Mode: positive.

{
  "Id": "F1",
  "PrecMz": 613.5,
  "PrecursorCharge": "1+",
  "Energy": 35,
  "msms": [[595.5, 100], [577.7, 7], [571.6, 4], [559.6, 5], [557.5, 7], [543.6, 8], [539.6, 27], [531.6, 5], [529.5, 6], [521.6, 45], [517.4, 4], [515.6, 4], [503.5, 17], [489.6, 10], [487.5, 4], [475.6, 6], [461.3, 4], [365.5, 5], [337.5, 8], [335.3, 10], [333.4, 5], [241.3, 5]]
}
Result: Ion formula probably C39H65O5+. This spectrum alone may not be enough to confirm it. Retention time: 47.9 min.

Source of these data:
Listed for the study as a whole: Medicago truncatula, blank sample
Instrument: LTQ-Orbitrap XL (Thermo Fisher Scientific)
Run details: organism: Medicago truncatula; treatment: Unlabeled; cultivar: Jemalong A17; tissue: shoot
Title: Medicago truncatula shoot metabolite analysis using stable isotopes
